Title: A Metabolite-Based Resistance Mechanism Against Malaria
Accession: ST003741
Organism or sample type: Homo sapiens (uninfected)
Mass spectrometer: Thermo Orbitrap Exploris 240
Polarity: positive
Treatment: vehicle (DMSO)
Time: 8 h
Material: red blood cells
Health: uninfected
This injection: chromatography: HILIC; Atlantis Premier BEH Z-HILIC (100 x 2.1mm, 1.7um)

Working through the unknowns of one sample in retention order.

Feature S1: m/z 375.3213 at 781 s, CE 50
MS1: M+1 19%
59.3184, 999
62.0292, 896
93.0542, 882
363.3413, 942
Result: Ion formula probably C20H43N2O4+. This scan alone may not settle the call. Some main peaks are unassigned, so the spectrum may be mixed.

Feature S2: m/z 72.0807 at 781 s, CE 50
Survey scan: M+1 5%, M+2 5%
41.6226, 72
41.8562, 69
44.0495, 111 [C2H6N+ loss of C2H4]
44.8781, 74
48.1908, 73
55.0542, 275 [C4H7+ loss of NH3]
72.0808, 999 [precursor]
Result: Likely formula C4H9N ([M+H]+, ion C4H10N+).
Structure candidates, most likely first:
Pyrrolidine, C1CCNC1 as [M+H]+ (22%)
1-aminobutan-2-ol, CCC(O)CN as [M+H-H2O]+ (3%)
something else (75%)

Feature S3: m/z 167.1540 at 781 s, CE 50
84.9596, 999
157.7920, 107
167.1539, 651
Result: Reads as inorganic or metal-containing ion. This scan alone may not settle the call. The spectrum may be mixed.

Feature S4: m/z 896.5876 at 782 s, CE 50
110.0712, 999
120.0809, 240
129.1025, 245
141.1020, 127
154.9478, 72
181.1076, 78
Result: Fragments with one fitting formula: 141.1020 C7H13N2O+, 129.1025 C6H13N2O+, 120.0809 C8H10N+, 110.0712 C5H8N3+. Possible markers: 120.0809 (phenylalanine immonium), 110.0712 (histidine immonium). No confident formula. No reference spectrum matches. The spectrum may be mixed.

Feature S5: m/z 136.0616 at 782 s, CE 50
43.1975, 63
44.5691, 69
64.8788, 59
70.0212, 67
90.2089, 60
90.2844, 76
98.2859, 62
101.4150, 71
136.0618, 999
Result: Composition C5H6N5+; not identified further. This scan alone may not settle the call.

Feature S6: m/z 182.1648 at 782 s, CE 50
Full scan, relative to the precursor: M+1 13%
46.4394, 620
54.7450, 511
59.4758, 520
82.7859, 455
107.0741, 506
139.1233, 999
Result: Composition C10H20N3+; not identified further. This scan alone may not settle the call. Some main peaks are unassigned, so the spectrum may be mixed.

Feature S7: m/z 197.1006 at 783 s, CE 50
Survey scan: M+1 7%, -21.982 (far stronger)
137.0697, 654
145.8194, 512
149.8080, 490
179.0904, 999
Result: Likely formula C6H14N4O2 ([M+Na]+, ion C6H14N4NaO2+).

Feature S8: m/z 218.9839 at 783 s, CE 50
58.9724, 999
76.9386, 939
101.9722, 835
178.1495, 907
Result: Reads as inorganic or metal-containing ion.

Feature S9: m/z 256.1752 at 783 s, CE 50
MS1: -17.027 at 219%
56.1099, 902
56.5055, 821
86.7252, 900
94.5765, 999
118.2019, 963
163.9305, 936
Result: Composition C10H26NO6+; not identified further. This ion alone may not settle the call. Some main peaks are unassigned, so the spectrum may be mixed.

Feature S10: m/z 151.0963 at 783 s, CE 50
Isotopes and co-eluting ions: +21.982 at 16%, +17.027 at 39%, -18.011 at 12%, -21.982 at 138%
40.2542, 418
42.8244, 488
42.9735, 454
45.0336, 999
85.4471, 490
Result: Composition C6H15O4+; not identified further. This scan alone may not settle the call. Some main peaks are unassigned, so the spectrum may be mixed.

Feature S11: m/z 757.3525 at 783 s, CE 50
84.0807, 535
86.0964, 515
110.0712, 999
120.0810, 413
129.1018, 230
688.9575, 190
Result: Fragments with one fitting formula: 129.1018 C6H13N2O+, 120.0810 C8H10N+, 110.0712 C5H8N3+, 86.0964 C5H12N+, 84.0807 C5H10N+. Possible markers: 120.0810 (phenylalanine immonium), 110.0712 (histidine immonium), 86.0964 (leucine or isoleucine immonium). No confident formula. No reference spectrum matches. The spectrum may be mixed.

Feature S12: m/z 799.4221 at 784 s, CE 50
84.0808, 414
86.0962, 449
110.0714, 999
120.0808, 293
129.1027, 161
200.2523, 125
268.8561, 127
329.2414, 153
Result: Fragments with one fitting formula: 120.0808 C8H10N+, 110.0714 C5H8N3+, 86.0962 C5H12N+, 84.0808 C5H10N+. Possible markers: 120.0808 (phenylalanine immonium), 110.0714 (histidine immonium), 86.0962 (leucine or isoleucine immonium). No confident formula. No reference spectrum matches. The spectrum may be mixed.

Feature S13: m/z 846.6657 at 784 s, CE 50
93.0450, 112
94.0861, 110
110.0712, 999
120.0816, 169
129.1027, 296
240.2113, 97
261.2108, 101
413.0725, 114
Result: Fragments with one fitting formula: 110.0712 C5H8N3+, 93.0450 C5H5N2+. Possible markers: 110.0712 (histidine immonium). No confident formula. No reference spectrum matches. The spectrum may be mixed.

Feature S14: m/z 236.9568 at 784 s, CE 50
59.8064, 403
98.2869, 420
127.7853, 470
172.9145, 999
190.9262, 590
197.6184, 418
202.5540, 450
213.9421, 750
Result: Reads as inorganic or metal-containing ion.

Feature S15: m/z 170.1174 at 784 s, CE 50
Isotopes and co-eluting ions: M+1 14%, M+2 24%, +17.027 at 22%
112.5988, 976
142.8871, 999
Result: Composition C9H16NO2+; not identified further. This scan alone may not settle the call. Some main peaks are unassigned, so the spectrum may be mixed.

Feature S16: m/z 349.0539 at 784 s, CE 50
60.0557, 121
70.0653, 227 [C4H8N+]
112.9333, 55
116.0709, 129 [C5H10NO2+]
137.0457, 999 [C5H5N4O+]
175.1191, 414
Result: [M+H]+ of C10H13N4O8P; a weak lead is Inosine-5'-monophosphate, O=c1nc[nH]c2c1ncn2C1OC(COP(=O)(O)O)C(O)C1O or something close to it. Class: Purine nucleotides. The spectrum may be mixed.
Structure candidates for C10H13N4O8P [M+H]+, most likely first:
Inosine-5'-monophosphate, O=c1nc[nH]c2c1ncn2C1OC(COP(=O)(O)O)C(O)C1O (32%)
O=P(O)(O)OCC1OC(Oc2ncnc3nc[nH]c23)C(O)C1O (4%)
Inosine 2'-phosphate, O=c1nc[nH]c2c1ncn2C1OC(CO)C(O)C1OP(=O)(O)O (4%)
inosine 3'-monophosphate, O=P(O)(O)OC1C(CO)OC(n2cnc3c(O)ncnc32)C1O (3%)
something else (57%)

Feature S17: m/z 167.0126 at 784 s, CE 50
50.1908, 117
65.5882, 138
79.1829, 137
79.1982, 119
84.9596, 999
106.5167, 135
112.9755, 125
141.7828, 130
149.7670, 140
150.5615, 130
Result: Reads as inorganic or metal-containing ion. This scan alone may not settle the call.

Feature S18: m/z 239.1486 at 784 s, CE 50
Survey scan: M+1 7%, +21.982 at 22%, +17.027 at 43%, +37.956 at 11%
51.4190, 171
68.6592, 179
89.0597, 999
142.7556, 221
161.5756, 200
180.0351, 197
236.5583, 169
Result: Composition C10H23O6+; not identified further. This scan alone may not settle the call.

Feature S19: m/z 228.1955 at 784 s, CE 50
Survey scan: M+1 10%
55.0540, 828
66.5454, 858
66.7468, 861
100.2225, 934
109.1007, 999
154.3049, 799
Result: Composition C13H26NO2+; not identified further. This scan alone may not settle the call. Some main peaks are unassigned, so the spectrum may be mixed.

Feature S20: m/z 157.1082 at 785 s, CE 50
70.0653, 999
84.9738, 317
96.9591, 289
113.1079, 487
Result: Composition C6H13N4O+; not identified further. The spectrum may be mixed.

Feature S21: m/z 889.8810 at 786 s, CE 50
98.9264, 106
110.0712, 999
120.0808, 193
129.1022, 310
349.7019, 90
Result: Fragments with one fitting formula: 129.1022 C6H13N2O+, 120.0808 C8H10N+, 110.0712 C5H8N3+. Possible markers: 120.0808 (phenylalanine immonium), 110.0712 (histidine immonium). No confident formula. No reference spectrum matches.

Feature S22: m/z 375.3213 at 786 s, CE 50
52.9591, 689
57.0265, 625
100.0756, 997 [C5H10NO+]
117.1029, 999 [C5H13N2O+]
188.1636, 716 [C10H22NO2+]
Result: Ion formula probably C20H43N2O4+.

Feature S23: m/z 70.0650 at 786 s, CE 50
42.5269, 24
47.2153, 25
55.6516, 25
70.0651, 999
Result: Ion formula probably C4H8N+. This scan alone may not settle the call.

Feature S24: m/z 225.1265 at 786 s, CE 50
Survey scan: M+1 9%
58.0650, 999 [C3H8N+]
96.2980, 133
108.1838, 129
168.0690, 396 [C5H14NO3S+ loss of C3H7N]
225.1284, 394 [precursor]
Result: Composition C8H21N2O3S+; not identified further.
Structure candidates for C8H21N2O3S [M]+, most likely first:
3-aminopropyl-dimethyl-(3-sulfopropyl)azanium, C[N+](C)(CCCN)CCCS(=O)(=O)O (30%)
something else (70%)

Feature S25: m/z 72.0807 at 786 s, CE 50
44.0495, 109 [C2H6N+ loss of C2H4]
55.0543, 303 [C4H7+ loss of NH3]
72.0807, 999 [precursor]
Result: Likely formula C4H9N ([M+H]+, ion C4H10N+).
Structure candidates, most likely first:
Pyrrolidine, C1CCNC1 as [M+H]+ (22%)
1-aminobutan-2-ol, CCC(O)CN as [M+H-H2O]+ (3%)
something else (75%)

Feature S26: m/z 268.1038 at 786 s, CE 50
57.1938, 77
65.2082, 71
76.7821, 69
87.1307, 65
136.0617, 999 [C5H6N5+]
194.6940, 82
Result: Composition C10H14N5O4+; not identified further. This scan alone may not settle the call.
Structure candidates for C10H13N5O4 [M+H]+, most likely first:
2-(hydroxymethyl)-5-(2-imino-1H-purin-9-yl)oxolane-3,4-diol, N=c1nc2c(c[nH]1)ncn2C1OC(CO)C(O)C1O (6%)
Adenosine, Nc1ncnc2c1ncn2C1OC(CO)C(O)C1O (4%)
2-(6-aminopurin-9-yl)-5-methoxyoxolane-3,4-diol, COC1OC(n2cnc3c(N)ncnc32)C(O)C1O (4%)
Nc1nncc2c1ncn2C1OC(CO)C(O)C1O (3%)
something else (83%)

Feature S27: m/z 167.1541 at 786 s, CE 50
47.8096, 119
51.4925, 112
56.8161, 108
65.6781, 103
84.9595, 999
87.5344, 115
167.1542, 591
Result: Reads as inorganic or metal-containing ion. This scan alone may not settle the call. The spectrum may be mixed.

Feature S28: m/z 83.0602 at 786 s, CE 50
42.0338, 999 [C2H4N+ loss of C2H3N]
78.2792, 29
83.0602, 238 [precursor]
Result: Composition C4H7N2+; not identified further. This scan alone may not settle the call.

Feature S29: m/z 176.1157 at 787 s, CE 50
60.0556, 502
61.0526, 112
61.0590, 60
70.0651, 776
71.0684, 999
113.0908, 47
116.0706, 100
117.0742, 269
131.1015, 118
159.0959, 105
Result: Fragments with one fitting formula: 116.0706 C5H10NO2+, 70.0651 C4H8N+. Possible markers: 70.0651 (proline immonium). No confident formula. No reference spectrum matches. The spectrum may be mixed.

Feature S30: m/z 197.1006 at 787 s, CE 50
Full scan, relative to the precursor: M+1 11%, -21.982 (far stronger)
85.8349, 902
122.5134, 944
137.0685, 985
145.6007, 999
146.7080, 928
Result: Composition C6H14N4NaO2+; not identified further. This scan alone may not settle the call. Some main peaks are unassigned, so the spectrum may be mixed.
